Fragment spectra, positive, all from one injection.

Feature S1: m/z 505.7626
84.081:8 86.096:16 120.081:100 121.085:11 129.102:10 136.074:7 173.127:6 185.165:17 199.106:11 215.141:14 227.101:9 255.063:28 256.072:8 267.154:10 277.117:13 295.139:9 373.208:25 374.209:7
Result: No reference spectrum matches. No formula scored well. Small ions: 129.102 C6H13N2O+, 120.081 C8H10N+, 86.096 C5H12N+, 84.081 C5H10N+. Possible markers: 120.081 (phenylalanine immonium), 86.096 (leucine or isoleucine immonium). Retention time: 3.5 min.

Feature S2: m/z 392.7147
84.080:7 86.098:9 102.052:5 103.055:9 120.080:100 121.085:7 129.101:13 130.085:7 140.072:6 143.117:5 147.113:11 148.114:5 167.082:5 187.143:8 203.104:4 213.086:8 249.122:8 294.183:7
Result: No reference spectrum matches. No formula scored well. Small ions: 120.080 C8H10N+, 103.055 C8H7+, 84.080 C5H10N+. Possible markers: 120.080 (phenylalanine immonium). Retention time: 3.5 min.

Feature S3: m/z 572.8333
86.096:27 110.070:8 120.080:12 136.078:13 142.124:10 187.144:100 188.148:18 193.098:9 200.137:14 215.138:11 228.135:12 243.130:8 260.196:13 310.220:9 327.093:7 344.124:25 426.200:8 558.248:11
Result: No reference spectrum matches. No formula scored well. Small ions: 120.080 C8H10N+, 86.096 C5H12N+. Possible markers: 86.096 (leucine or isoleucine immonium). Retention time: 3.6 min.

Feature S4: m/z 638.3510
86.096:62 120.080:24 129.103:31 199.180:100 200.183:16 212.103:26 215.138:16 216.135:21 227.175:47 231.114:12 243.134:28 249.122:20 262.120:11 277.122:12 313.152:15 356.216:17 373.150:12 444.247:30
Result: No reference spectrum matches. No formula scored well. Small ions: 129.103 C6H13N2O+, 120.080 C8H10N+, 86.096 C5H12N+. Possible markers: 120.080 (phenylalanine immonium), 86.096 (leucine or isoleucine immonium). Retention time: 3.6 min.

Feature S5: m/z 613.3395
120.083:6 140.068:5 143.081:6 173.091:5 175.037:11 185.129:5 189.085:5 195.080:6[C14H11O+] 201.128:7[C14H17O+] 207.065:17[C11H11O4+] 459.268:5 488.686:5 567.780:6 613.342:100[C26H54NaO14+ (precursor)]
Result: [M+Na]+ of C26H54O14; best candidate, uncertain: HO-PEG13-OH, OCCOCCOCCOCCOCCOCCOCCOCCOCCOCCOCCOCCOCCO. This ion alone may not settle the call. (p = 0.67). Retention time: 3.6 min.

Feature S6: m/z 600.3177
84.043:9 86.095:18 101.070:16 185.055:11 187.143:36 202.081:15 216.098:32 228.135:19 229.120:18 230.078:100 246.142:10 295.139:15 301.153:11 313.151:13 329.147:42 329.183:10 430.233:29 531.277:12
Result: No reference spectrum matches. No formula scored well. Small ions: 101.070 C4H9N2O+, 86.095 C5H12N+. Possible markers: 86.095 (leucine or isoleucine immonium). Retention time: 3.6 min.

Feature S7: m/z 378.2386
72.080:43[C4H10N+] 86.097:100[C5H12N+] 87.099:9 91.055:10[C7H7+] 119.049:10[C8H7O+] 120.081:47[C8H10N+] 147.046:11 166.084:22 175.039:9[C10H7O3+] 181.047:9 185.164:78[C10H21N2O+] 207.065:26[C11H11O4+] 213.158:15 273.027:6 279.174:13 348.694:5
Result: Tentatively Val-Ile-Phe, CCC(C)C(NC(=O)C(N)C(C)C)C(=O)NC(Cc1ccccc1)C(=O)O or a related isomer (C20H31N3O4, [M+H]+). Class: Polypeptides. (p = 0.52). Retention time: 3.6 min.
Candidates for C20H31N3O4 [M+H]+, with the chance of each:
- Val-Leu-Phe, CC(C)CC(NC(=O)C(N)C(C)C)C(=O)NC(Cc1ccccc1)C(=O)O (0.19)
- Val-Ile-Phe, CCC(C)C(NC(=O)C(N)C(C)C)C(=O)NC(Cc1ccccc1)C(=O)O (0.08)
- other (0.73)

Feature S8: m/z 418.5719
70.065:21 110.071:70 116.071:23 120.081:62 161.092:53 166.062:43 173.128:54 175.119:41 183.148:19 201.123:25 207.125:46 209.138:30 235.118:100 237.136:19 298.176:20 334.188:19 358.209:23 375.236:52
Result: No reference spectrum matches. No formula scored well. Small ions: 120.081 C8H10N+, 116.071 C5H10NO2+, 110.071 C5H8N3+, 70.065 C4H8N+. Possible markers: 120.081 (phenylalanine immonium), 110.071 (histidine immonium), 70.065 (proline immonium). Retention time: 3.6 min.

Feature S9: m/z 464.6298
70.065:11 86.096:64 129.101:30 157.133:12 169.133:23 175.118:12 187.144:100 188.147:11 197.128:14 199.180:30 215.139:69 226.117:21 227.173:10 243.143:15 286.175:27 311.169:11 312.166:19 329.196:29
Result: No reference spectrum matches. No formula scored well. Small ions: 169.133 C9H17N2O+, 157.133 C8H17N2O+, 86.096 C5H12N+, 70.065 C4H8N+. Possible markers: 86.096 (leucine or isoleucine immonium). Retention time: 3.7 min.

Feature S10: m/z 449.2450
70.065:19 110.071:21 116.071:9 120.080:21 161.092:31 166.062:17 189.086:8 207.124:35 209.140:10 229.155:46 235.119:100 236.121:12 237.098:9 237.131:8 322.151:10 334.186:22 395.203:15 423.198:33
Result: Reads as magnesium adduct ion (MgC17H37N4O8+). (p = 0.81). Retention time: 3.7 min.

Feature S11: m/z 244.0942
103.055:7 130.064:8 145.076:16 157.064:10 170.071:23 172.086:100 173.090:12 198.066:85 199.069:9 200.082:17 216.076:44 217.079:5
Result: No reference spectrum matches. No formula scored well. Small ions: 130.064 C9H8N+. Retention time: 3.7 min.

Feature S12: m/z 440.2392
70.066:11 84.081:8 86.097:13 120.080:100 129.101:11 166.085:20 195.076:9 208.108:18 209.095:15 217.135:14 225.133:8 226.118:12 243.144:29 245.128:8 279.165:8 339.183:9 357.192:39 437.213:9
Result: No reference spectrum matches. No formula scored well. Small ions: 120.080 C8H10N+, 86.097 C5H12N+, 84.081 C5H10N+, 70.066 C4H8N+. Possible markers: 120.080 (phenylalanine immonium). Retention time: 3.9 min.

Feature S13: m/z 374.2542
85.027:11[C4H5O2+] 93.070:10[C7H9+] 95.086:11[C7H11+] 97.064:11[C6H9O+] 107.087:8 109.102:6 127.111:15[C8H15O+] 128.115:6 135.117:44[C10H15+] 136.118:9 144.102:8[C7H14NO2+] 147.117:7[C11H15+] 153.127:24[C10H17O+] 154.133:10 171.136:16 230.158:7 297.167:19 374.254:100[C19H36NO6+ (precursor)]
Result: Likely formula C19H35NO6 ([M+H]+, ion C19H36NO6+). (p = 0.77). Retention time: 4.0 min.
Candidates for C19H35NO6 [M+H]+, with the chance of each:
- CCCCCC(O)C1CCC(CC(=O)OC(CC(=O)[O-])C[N+](C)(C)C)O1 (in silico) (0.12)
- other (0.88)

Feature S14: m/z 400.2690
79.054:8[C6H7+] 81.070:10[C6H9+] 85.029:23[C4H5O2+] 91.055:12[C7H7+] 95.085:22[C7H11+] 105.069:17[C8H9+] 109.103:8 119.086:19[C9H11+] 133.101:17[C10H13+] 135.117:8[C10H15+] 136.119:8 144.103:25 161.131:64[C12H17+] 232.119:58[C10H18NO5+] 305.172:7[C18H25O4+] 323.185:7[C18H27O5+] 398.250:9 400.268:100[C21H38NO6+ (precursor)]
Result: A weak lead: CAR 14:2;O2, C21H37NO6, [M+H]+. (p = 0.81). Retention time: 4.1 min.

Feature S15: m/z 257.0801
95.049:21[C6H7O+ from *c1ccc(O)cc1] 107.049:30[C7H7O+] 121.028:4[C7H5O2+] 123.044:38[C7H7O2+] 135.043:12[C8H7O2+] 137.023:24[C7H5O3+] 153.070:6[C12H9+] 163.038:23[C9H7O3+ from *C1COc2cc(O)ccc2C1=O] 171.079:4[C12H11O+] 181.065:11[C13H9O+] 199.075:30[C13H11O2+] 200.079:5 227.069:15[C14H11O3+] 237.054:5 255.065:100
Result: [M+H]+ of C15H12O4, probably Dihydrodaidzein, O=C1c2ccc(O)cc2OCC1c1ccc(O)cc1. Class: Isoflavonoids. (p = 0.78). Retention time: 4.1 min.
Candidates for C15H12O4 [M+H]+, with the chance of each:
- Dihydrodaidzein, O=C1c2ccc(O)cc2OCC1c1ccc(O)cc1 (0.78)
- isoliquiritigenin, O=C(C=Cc1ccc(O)cc1)c1ccc(O)cc1O (0.04)
- 5-hydroxy-3-(4-hydroxyphenyl)-2,3-dihydrochromen-4-one, O=C1c2c(O)cccc2OCC1c1ccc(O)cc1 (0.03)
- other (0.15)

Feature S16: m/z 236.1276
84.960:6 93.069:4[C7H9+] 103.054:9[C8H7+] 107.048:4[C7H7O+] 120.081:100[C8H10N+] 121.061:4 121.084:12 166.087:11 189.024:11 207.034:5
Result: Best ion formula, uncertain: C13H18NO3+. The call may need more than this one scan. (p = 0.68). Retention time: 4.1 min.
Candidates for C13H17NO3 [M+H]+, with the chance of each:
- Phe-C4:0, CCCC(=O)NC(Cc1ccccc1)C(=O)O (0.36)
- 2-(2-methylpropanoylamino)-3-phenylpropanoic acid, CC(C)C(=O)NC(Cc1ccccc1)C(=O)O (0.04)
- other (0.60)

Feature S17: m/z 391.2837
105.069:12[C8H9+] 107.085:13[C8H11+] 119.085:13[C9H11+] 131.085:11[C10H11+] 145.101:28[C11H13+] 147.116:18[C11H15+] 159.117:24[C12H15+] 161.133:13[C12H17+] 173.133:15[C13H17+] 199.148:31[C15H19+] 213.163:17[C16H21+] 227.179:13[C17H23+] 241.195:12[C18H25+] 261.184:12[C17H25O2+] 319.242:15[C24H31+] 337.252:43[C24H33O+] 355.263:100[C24H35O2+] 356.267:22
Result: Likely formula C24H38O4 ([M+H]+, ion C24H39O4+). Class: Steroids and steroid derivatives. (p = 0.77). Retention time: 4.2 min.
Candidates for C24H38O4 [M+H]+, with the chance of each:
- 3alpha,12beta-Dihydroxy-5beta-chol-9(11)-en-24-oic Acid, CC(CCC(=O)O)C1CCC2C3CCC4CC(O)CCC4(C)C3=CC(O)C12C (0.15)
- 3beta-Hydroxy-11-oxo-5beta-cholan-24-oic Acid, CC(CCC(=O)O)C1CCC2C3CCC4CC(O)CCC4(C)C3C(=O)CC12C (0.08)
- 3alpha,7beta-Dihydroxy-5beta-chol-22-en-24-oic Acid, CC(C=CC(=O)O)C1CCC2C3C(O)CC4CC(O)CCC4(C)C3CCC12C (0.06)
- 7beta-Hydroxy-12-oxo-5beta-cholan-24-oic Acid, CC(CCC(=O)O)C1CCC2C3C(O)CC4CCCCC4(C)C3CC(=O)C12C (0.05)
- 3beta,6beta-Dihydroxychol-4-en-24-oic Acid, CC(CCC(=O)O)C1CCC2C3CC(O)C4=CC(O)CCC4(C)C3CCC12C (0.04)
- other (0.62)

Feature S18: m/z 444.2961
95.085:7[C7H11+] 99.081:15[C6H11O+] 107.085:10[C8H11+] 109.064:11[C7H9O+] 127.111:6[C8H15O+] 135.080:7[C9H11O+] 144.100:11 151.074:8[C9H11O2+] 155.107:17[C9H15O2+] 205.161:11 223.170:28 224.174:6 253.105:29 254.111:6 349.202:7[C20H29O5+] 367.210:11[C20H31O6+] 426.284:14[C23H40NO6+] 444.295:100[C23H42NO7+ (precursor)]
Result: Best ion formula, uncertain: C23H42NO7+. (p = 0.59). Retention time: 4.3 min.

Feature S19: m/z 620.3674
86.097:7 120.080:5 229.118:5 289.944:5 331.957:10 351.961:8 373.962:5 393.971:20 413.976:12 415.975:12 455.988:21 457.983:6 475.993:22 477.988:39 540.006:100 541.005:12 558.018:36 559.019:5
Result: Best ion formula, uncertain: C31H50N5O8+. A better scan would help confirm this. Some main peaks are unassigned, so the spectrum may be mixed. Retention time: 4.4 min.

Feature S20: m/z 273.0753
77.038:5[C6H5+] 95.048:43[C6H7O+] 107.049:40[C7H7O+] 119.049:5[C8H7O+] 121.030:6 121.063:4 123.043:100[C7H7O2+] 151.039:42[C8H7O3+] 153.018:33[C7H5O4+] 179.034:46[C9H7O4+] 181.063:9 199.074:7[C13H11O2+] 225.055:38[C14H9O3+] 226.059:7 227.070:43[C14H11O3+] 228.070:10 255.065:18[C15H11O4+] 273.073:10[C15H13O5+ (precursor)]
Result: [M+H]+ of C15H12O5; best candidate, uncertain: BIDD:ER0071, O=C1c2c(O)cc(O)cc2OCC1c1ccc(O)cc1. Class: Isoflavonoids. (p = 0.51). Retention time: 4.4 min.
Candidates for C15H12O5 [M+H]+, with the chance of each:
- BIDD:ER0071, O=C1c2c(O)cc(O)cc2OCC1c1ccc(O)cc1 (0.51)
- 6-Hydroxydihydrodaidzein, O=C1c2cc(O)c(O)cc2OCC1c1ccc(O)cc1 (0.18)
- 8-Hydroxydihydrodaidzein, O=C1c2ccc(O)c(O)c2OCC1c1ccc(O)cc1 (0.05)
- 7,8-dihydroxy-3-(4-hydroxyphenyl)-3,4-dihydrochromen-2-one, O=C1Oc2c(ccc(O)c2O)CC1c1ccc(O)cc1 (0.04)
- other (0.22)

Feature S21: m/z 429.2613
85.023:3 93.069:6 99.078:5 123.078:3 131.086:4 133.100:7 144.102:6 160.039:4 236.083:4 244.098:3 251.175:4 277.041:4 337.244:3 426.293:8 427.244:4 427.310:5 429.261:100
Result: The ion is C24H38NaO5+. A better scan would help confirm this. Retention time: 4.6 min.

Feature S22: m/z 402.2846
81.069:9 85.028:8[C4H5O2+] 95.085:20[C7H11+] 105.069:6[C8H9+] 107.086:10[C8H11+] 121.101:14[C9H13+] 135.117:6[C10H15+] 137.132:27[C10H17+] 138.133:6 144.102:11[C7H14NO2+] 155.144:47[C10H19O+] 163.147:25[C12H19+] 181.160:30 199.169:26[C12H23O2+] 323.237:8 325.198:6 369.244:9 402.285:100[C21H40NO6+ (precursor)]
Result: Likely formula C21H39NO6 ([M+H]+, ion C21H40NO6+). (p = 0.87). Retention time: 4.7 min.

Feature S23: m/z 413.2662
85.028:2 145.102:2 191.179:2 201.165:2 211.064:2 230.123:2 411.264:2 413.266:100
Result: Best ion formula, uncertain: C24H38NaO4+. A better scan would help confirm this. Retention time: 4.9 min.

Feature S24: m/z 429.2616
81.069:1[C6H9+] 85.029:3[C4H5O2+] 95.085:2[C7H11+] 107.088:1 127.111:1[C8H15O+] 131.085:1[C10H11+] 137.095:2[C9H13O+] 144.100:3 147.118:2 157.101:2[C12H13+] 203.180:1 225.185:3[C14H25O2+] 231.172:2[C14H24NaO+] 249.188:2 353.249:2 355.258:1 427.242:3 429.261:100[C24H38NaO5+ (precursor)]
Result: Best ion formula, uncertain: C24H38NaO5+. A better scan would help confirm this. (p = 0.85). Retention time: 5.1 min.

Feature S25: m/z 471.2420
145.101:14[C11H13+] 147.116:13[C11H15+] 149.133:11[C11H17+] 199.150:13 201.165:14 213.164:12[C16H21+] 215.180:18 227.143:10[C16H19O+] 227.180:10[C17H23+] 245.153:17[C16H21O2+] 309.257:100[C23H33+] 310.261:26 319.242:13 337.253:43 338.258:11 355.264:77[C21H39O2S+] 356.266:19 429.262:10
Result: Likely formula C24H38O7S ([M+H]+, ion C24H39O7S+). Class: Steroids and steroid derivatives. (p = 0.85). Retention time: 5.1 min.
Candidates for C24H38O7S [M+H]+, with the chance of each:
- CC(CCC(=O)O)C1CCC2C3CCC4CC(OS(=O)(=O)O)CCC4(C)C3CC(=O)C12C (in silico) (0.13)
- other (0.87)

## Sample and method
Organism: Acinonyx jubatus
Acquired on: maXis
Preparation in this study: Dried stool extracted with 50% methanol, homogenized, centrifuged; UHPLC Kinetex C18 with water/acetonitrile 0.1% formic acid gradient; maXis Q-TOF, positive ESI, data-dependent MS/MS.
Treatment: Special Beef diet
Health: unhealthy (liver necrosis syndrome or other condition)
Material: feces
Dataset: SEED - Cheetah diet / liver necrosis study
